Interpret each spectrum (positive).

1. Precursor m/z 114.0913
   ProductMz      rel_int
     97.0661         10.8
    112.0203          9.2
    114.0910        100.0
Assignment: The ion is C6H12NO+. This scan alone may not settle the call. Observed at 5.7 min.
Peak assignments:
97.0661 C6H9O+ loss of NH3
114.0910 C6H12NO+ precursor

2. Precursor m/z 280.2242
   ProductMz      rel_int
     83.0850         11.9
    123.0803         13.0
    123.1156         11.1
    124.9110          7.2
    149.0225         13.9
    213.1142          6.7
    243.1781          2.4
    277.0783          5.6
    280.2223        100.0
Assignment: The ion is C15H31NNaO2+. Class: Fatty Acyls. This ion alone may not settle the call. Observed at 5.7 min.
Peak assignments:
83.0850 C6H11+
123.0803 C8H11O+
280.2223 C15H31NNaO2+ precursor

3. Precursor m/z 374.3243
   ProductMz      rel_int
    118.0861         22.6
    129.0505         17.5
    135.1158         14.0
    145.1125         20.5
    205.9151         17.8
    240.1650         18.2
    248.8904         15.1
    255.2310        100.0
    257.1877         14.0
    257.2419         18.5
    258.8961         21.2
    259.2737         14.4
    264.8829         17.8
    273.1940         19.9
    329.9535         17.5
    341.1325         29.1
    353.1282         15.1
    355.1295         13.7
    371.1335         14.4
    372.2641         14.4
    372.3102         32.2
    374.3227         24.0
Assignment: Tentative composition C21H44NO4+. This scan alone may not settle the call. Observed at 5.7 min.

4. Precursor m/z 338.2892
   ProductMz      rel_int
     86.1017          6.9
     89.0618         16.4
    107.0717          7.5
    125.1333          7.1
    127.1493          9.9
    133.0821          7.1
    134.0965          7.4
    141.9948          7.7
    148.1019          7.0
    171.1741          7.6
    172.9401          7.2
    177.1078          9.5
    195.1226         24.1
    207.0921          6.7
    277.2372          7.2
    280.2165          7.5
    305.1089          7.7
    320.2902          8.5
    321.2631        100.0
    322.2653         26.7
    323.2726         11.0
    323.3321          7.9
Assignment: Neutral losses: NH3 to 321.2631. By mass alone: 134.0965 C9H12N+, 127.1493 C9H19+, 125.1333 C9H17+. Observed at 5.7 min.

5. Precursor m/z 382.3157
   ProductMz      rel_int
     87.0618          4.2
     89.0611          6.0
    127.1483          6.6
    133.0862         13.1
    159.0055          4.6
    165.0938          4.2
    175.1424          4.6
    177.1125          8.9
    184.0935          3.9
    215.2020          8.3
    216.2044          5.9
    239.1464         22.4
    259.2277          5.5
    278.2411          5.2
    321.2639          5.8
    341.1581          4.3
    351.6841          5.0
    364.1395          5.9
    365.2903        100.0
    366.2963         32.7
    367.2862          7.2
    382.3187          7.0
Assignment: Neutral losses: NH3 to 365.2903. By mass alone: 127.1483 C9H19+, 89.0611 C4H9O2+. Observed at 5.7 min.

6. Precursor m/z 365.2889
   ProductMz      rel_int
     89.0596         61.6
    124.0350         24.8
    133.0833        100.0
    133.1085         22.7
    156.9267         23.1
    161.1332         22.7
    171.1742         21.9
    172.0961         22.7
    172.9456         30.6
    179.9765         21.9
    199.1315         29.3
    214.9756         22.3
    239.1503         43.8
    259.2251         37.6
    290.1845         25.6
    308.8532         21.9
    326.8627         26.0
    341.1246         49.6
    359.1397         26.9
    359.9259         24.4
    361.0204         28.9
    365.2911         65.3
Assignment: Tentative composition C19H41O6+. This ion alone may not settle the call. Much of the strong signal is not assigned to this ion. Observed at 5.8 min.

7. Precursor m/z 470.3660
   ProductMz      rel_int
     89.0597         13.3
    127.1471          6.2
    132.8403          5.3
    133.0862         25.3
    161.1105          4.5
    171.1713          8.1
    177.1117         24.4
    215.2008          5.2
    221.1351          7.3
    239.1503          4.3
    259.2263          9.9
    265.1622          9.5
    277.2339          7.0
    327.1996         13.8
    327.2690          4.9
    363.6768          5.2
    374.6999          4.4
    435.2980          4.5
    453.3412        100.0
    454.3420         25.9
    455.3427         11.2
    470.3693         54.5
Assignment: Tentative composition C23H52NO8+. This spectrum alone may not be enough to confirm it. Observed at 5.8 min.
Chance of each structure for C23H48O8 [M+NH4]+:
CCOCC(C)OCC(C)OCC(C)OCC(C)OCC(C)OCC(C)OCC(C)O (18%)
CCOC(C)COC(C)COC(C)COC(C)COC(C)COC(C)COC(C)CO (5%)
none of these (77%)
Peak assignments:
89.0597 C4H9O2+
127.1471 C9H19+
133.0862 C6H13O3+
177.1117 C8H17O4+
215.2008 C13H27O2+
239.1503 C10H23O6+
327.1996 C14H31O8+
453.3412 C23H49O8+ loss of NH3
470.3693 C23H52NO8+ precursor

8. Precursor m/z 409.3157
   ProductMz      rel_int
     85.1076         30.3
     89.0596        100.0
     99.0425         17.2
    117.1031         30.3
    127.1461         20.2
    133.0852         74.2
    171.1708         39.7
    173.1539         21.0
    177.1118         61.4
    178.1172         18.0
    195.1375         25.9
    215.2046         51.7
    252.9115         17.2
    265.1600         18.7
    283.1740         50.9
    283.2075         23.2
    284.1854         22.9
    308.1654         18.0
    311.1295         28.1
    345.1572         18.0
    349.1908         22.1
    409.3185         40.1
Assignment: Tentative composition C21H45O7+. Much of the strong signal is not assigned to this ion. Observed at 5.8 min.

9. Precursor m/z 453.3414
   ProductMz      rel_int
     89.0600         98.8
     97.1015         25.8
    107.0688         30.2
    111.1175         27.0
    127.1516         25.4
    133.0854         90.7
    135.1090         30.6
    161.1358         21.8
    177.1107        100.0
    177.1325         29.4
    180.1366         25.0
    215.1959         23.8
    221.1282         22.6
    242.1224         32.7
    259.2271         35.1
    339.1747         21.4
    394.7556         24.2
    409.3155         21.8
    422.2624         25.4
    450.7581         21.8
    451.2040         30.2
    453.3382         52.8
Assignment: The ion is C23H49O8+. This ion alone may not settle the call. Much of the strong signal is not assigned to this ion. Observed at 5.8 min.

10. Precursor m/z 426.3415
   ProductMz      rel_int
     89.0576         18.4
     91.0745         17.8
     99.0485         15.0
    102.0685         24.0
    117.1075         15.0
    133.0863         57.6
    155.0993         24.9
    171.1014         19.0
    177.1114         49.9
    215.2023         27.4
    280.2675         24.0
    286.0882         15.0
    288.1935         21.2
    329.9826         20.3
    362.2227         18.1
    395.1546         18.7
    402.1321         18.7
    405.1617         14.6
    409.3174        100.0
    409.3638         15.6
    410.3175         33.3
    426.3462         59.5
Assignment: Tentative composition C21H48NO7+. This spectrum alone may not be enough to confirm it. Observed at 5.8 min.

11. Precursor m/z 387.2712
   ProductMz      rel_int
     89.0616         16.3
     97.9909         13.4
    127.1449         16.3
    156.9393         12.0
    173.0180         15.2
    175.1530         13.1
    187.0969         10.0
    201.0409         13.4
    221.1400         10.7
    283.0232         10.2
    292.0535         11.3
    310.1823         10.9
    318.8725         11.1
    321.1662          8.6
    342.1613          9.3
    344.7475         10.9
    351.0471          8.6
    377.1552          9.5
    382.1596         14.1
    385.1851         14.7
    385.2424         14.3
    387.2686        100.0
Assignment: The ion is C19H40NaO6+. This ion alone may not settle the call. Much of the strong signal is not assigned to this ion. Observed at 5.8 min.

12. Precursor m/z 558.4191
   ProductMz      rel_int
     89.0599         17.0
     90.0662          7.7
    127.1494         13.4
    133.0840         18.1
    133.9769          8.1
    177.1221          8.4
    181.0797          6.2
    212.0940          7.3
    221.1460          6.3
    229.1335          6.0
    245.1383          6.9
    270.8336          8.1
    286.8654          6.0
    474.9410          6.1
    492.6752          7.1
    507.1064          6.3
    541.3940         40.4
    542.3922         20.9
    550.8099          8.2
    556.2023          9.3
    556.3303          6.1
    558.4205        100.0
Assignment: Tentative composition C27H60NO10+. This ion alone may not settle the call. Observed at 5.8 min.

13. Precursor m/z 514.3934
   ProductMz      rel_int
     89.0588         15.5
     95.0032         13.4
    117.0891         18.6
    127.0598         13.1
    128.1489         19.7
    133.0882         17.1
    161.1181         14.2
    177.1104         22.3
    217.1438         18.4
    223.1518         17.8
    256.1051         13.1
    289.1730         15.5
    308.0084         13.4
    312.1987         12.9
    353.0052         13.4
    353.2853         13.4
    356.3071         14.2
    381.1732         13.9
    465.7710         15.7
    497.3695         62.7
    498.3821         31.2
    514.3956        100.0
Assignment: Neutral losses: NH3 to 497.3695. By mass alone: 89.0588 C4H9O2+. Observed at 5.8 min.

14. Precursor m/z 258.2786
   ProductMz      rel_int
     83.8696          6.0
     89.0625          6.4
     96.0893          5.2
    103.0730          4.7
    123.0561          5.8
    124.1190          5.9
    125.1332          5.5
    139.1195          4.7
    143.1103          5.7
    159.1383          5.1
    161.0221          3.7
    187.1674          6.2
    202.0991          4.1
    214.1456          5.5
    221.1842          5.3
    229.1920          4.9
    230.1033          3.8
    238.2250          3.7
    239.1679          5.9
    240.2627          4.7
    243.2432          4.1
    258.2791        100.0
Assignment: Tentative composition C16H36NO+. This scan alone may not settle the call. Observed at 5.9 min.

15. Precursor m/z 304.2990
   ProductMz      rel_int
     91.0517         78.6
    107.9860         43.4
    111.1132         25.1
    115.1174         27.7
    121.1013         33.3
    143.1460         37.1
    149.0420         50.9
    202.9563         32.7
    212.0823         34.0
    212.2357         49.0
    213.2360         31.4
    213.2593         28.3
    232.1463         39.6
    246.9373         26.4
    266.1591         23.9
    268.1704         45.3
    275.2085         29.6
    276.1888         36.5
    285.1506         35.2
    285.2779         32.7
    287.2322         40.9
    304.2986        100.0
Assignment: Tentative composition C21H38N+. Much of the strong signal is not assigned to this ion. Observed at 5.9 min.

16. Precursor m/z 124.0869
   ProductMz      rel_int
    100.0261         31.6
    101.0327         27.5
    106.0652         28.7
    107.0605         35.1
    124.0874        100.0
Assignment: C6H10N3+; most likely C6H9N3 as [M+H]+. No structure assigned. Observed at 5.9 min.

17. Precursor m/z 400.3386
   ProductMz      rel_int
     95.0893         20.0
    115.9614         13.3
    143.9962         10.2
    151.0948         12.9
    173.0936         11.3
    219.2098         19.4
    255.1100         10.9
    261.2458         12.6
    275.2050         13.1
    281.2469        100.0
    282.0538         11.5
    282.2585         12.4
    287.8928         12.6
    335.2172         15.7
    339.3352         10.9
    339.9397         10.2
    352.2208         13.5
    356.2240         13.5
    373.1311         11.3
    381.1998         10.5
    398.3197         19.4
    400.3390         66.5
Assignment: Tentative composition C23H46NO4+. This scan alone may not settle the call. Much of the strong signal is not assigned to this ion. Observed at 5.9 min.

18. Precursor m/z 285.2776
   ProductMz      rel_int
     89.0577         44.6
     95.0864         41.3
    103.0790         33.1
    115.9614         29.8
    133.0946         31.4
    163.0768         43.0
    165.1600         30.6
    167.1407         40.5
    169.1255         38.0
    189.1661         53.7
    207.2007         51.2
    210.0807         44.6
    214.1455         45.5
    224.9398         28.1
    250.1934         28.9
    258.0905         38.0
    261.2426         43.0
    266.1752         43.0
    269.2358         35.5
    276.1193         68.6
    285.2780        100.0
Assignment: Tentative composition C18H37O2+. This scan alone may not settle the call. Much of the strong signal is not assigned to this ion. Observed at 5.9 min.

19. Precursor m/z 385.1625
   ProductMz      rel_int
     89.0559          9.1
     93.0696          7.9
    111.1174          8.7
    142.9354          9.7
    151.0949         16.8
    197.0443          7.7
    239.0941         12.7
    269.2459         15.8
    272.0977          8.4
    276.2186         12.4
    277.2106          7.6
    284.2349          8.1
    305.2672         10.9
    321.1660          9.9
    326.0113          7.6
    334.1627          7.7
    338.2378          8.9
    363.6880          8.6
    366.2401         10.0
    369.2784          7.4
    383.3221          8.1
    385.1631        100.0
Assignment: By mass alone: 111.1174 C8H15+, 93.0696 C7H9+. Observed at 5.9 min.

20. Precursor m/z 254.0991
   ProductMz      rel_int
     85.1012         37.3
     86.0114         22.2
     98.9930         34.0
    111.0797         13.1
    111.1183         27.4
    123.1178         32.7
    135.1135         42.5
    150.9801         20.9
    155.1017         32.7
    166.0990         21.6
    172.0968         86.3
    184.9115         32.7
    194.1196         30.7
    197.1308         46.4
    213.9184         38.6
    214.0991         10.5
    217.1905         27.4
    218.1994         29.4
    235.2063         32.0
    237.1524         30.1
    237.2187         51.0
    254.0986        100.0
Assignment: By mass alone: 123.1178 C9H15+, 85.1012 C6H13+. Observed at 5.9 min.

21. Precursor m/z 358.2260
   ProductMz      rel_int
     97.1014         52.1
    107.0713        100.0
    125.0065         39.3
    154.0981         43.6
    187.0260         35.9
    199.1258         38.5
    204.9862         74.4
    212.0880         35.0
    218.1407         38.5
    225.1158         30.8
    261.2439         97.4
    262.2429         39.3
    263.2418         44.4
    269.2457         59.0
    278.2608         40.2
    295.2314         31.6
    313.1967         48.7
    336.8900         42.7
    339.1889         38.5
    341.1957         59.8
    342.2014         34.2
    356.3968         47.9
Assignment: Neutral losses: HPO3 to 278.2608. By mass alone: 97.1014 C7H13+. Observed at 6.0 min.

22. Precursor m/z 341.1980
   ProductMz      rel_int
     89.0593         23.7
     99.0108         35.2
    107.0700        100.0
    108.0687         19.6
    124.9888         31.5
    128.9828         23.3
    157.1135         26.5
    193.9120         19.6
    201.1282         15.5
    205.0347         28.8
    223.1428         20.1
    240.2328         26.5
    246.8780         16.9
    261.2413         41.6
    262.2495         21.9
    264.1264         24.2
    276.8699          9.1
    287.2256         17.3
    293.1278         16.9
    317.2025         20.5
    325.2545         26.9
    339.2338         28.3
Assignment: The ion is C15H33O6S+. This scan alone may not settle the call. Observed at 6.0 min.

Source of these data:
Organism or sample type: Homo sapiens
Instrument: maXis
This injection: clinical group: healthy; method: C18 positive ESI, maXis Q-TOF; time: week 0; material: skin swab, Face; treatment: personal products before study
Project: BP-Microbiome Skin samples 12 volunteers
